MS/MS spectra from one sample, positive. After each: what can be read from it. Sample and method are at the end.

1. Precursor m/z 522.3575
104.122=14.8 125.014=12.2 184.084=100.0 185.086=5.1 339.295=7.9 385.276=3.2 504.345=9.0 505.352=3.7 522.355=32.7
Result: The ion is C26H53NO7P+. Class: Glycerophospholipids. A better scan would help confirm this. Observed at 229 s.
Peaks:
504.345 = C26H51NO6P+
522.355 = C26H53NO7P+ precursor

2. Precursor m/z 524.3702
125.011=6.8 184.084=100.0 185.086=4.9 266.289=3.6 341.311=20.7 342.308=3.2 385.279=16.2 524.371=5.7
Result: Best ion formula, uncertain: C26H55NO7P+. Some main peaks are unassigned, so the spectrum may be mixed. Observed at 254 s.

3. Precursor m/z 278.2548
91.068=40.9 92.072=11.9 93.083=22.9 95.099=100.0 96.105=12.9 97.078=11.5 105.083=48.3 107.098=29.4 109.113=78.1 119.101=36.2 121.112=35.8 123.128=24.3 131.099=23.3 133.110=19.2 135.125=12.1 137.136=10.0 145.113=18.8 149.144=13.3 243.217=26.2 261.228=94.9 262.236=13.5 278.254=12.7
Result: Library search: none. Formula: undetermined. Precursor loses NH3 to 261.228, H2O + NH3 to 243.217. Observed at 256 s.

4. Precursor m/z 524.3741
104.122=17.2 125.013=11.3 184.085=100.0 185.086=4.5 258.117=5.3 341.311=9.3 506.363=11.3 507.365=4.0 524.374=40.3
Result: The ion is C26H55NO7P+. Class: Glycerophospholipids. A better scan would help confirm this. Observed at 261 s.
Peaks:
506.363 = C26H53NO6P+
524.374 = C26H55NO7P+ precursor

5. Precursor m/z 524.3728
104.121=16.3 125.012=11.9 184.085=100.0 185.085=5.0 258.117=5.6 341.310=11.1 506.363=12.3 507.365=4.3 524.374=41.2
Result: Best ion formula, uncertain: C26H55NO7P+. Class: Glycerophospholipids. A better scan would help confirm this. Observed at 265 s.
Peaks:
506.363 = C26H53NO6P+
524.374 = C26H55NO7P+ precursor

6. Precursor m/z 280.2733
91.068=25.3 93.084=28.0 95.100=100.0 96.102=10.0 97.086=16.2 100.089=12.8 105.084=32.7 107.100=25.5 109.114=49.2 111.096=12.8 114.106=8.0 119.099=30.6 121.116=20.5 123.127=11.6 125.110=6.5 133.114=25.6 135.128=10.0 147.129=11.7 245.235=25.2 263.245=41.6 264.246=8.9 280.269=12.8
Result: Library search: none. Formula: undetermined. Precursor loses NH3 to 263.245, H2O + NH3 to 245.235. Observed at 285 s.

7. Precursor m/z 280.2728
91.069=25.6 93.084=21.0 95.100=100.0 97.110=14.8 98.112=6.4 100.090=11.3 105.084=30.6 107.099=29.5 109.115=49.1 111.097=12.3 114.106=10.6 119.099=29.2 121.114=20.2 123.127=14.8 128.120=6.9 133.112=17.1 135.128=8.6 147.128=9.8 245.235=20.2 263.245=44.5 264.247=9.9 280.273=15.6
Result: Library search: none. Formula: undetermined. Precursor loses NH3 to 263.245, H2O + NH3 to 245.235. Observed at 288 s.

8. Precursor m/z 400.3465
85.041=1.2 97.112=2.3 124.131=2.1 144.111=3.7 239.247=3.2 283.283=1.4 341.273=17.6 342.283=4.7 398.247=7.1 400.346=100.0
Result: Tentatively the lipid CAR 16:0 (C23H46NO4, [M]+). Observed at 293 s.

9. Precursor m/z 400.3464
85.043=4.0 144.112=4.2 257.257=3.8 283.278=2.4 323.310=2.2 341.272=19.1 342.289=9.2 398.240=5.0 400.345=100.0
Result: Tentatively the lipid CAR 16:0 (C23H46NO4, [M]+). Observed at 295 s.

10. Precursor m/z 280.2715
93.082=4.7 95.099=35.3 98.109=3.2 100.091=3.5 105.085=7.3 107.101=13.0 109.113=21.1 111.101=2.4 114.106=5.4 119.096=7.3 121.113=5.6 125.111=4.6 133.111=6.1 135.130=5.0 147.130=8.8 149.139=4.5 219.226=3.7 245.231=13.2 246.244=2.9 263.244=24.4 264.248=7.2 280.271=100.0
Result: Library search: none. Formula: undetermined. Precursor loses NH3 to 263.244. Observed at 310 s.

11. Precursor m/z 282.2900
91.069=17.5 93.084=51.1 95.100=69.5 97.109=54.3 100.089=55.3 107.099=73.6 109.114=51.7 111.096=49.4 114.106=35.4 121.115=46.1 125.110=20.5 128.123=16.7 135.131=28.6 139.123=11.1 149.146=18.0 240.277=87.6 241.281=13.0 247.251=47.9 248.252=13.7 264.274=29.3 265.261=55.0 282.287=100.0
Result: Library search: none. Formula: undetermined. Precursor loses NH3 to 265.261, H2O + NH3 to 247.251, C2H2O to 240.277. Observed at 324 s.

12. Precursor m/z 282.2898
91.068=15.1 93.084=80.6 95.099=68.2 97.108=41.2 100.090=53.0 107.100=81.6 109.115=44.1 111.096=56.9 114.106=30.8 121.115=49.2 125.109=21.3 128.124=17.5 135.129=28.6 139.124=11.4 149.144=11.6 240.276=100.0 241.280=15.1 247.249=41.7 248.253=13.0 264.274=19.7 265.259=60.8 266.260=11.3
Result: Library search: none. Formula: undetermined. Precursor loses H2O + NH3 to 247.249, C2H2O to 240.276. Observed at 327 s.

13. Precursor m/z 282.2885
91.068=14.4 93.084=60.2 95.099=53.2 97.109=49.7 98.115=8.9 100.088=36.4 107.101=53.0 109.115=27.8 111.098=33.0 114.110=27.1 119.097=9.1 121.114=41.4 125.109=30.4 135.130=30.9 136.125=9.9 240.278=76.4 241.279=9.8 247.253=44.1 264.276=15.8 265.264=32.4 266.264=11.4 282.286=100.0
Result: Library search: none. Formula: undetermined. Precursor loses H2O to 264.276, H2O + NH3 to 247.253, C2H2O to 240.278. Observed at 345 s.

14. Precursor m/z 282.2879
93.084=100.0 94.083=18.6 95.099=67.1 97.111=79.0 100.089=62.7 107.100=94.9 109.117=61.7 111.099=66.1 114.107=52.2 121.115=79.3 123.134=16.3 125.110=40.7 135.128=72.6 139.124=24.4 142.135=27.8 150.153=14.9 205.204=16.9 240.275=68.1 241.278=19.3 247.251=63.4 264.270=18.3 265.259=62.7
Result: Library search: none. Formula: undetermined. Precursor loses NH3 to 265.259, H2O + NH3 to 247.251, C2H2O to 240.275. Observed at 348 s.

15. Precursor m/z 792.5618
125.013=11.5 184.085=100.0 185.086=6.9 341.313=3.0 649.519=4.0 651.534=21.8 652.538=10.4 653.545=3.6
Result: Best ion formula, uncertain: C45H79NO8P+. Class: Glycerophospholipids. Observed at 372 s.

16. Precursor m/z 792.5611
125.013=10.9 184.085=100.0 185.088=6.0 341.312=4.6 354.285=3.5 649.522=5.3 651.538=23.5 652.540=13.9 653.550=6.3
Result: Best ion formula, uncertain: C45H79NO8P+. Class: Glycerophospholipids. Observed at 386 s.
Peaks:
651.538 = C43H71O4+
652.540 = C39H75NO4P+

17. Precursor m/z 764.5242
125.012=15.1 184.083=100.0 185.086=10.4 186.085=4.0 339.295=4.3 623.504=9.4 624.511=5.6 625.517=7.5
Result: Best ion formula, uncertain: C43H75NO8P+. Observed at 459 s.

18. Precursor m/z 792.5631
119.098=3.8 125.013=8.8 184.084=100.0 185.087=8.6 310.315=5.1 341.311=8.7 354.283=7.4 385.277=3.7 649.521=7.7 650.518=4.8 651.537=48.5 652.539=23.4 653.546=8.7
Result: Best ion formula, uncertain: C45H79NO8P+. Some main peaks are unassigned, so the spectrum may be mixed. Observed at 464 s.

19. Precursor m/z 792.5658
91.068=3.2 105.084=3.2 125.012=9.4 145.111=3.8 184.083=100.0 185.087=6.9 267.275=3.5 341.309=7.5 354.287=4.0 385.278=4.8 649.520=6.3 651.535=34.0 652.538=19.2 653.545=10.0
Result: Best ion formula, uncertain: C45H79NO8P+. A better scan would help confirm this. Observed at 470 s.

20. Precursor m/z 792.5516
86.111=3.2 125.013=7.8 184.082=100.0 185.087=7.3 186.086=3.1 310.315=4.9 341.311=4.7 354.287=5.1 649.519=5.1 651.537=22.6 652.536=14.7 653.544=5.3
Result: The ion is C45H79NO8P+. Observed at 482 s.

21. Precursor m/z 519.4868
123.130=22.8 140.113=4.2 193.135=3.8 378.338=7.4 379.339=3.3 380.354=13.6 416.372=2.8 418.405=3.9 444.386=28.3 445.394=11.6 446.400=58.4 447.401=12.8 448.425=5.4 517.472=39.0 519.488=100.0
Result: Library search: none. Ranked ion formulas (unconfirmed): C33H63N2O2+, score 0.14. Observed at 485 s.

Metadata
Source: Mus musculus
Mass spectrometer: micrOTOF-Q II
Study design: Hearts of C3H/HeJ mice infected with Trypanosoma cruzi were extracted into aqueous and organic fractions and profiled by LC-MS to study determinants of Chagas disease progression. Samples cover different infection durations and extract types, plus QC, blanks and check mixes.
Preparation in this study: Heart tissue extracted into aqueous and organic phases; analysed by LC-MS on a micrOTOF-Q II.
Treatment: infected with Trypanosoma cruzi
Extract: organic
Strain: C3H/HeJ
Material: heart tissue
Title: Determinants of Chagas disease progression
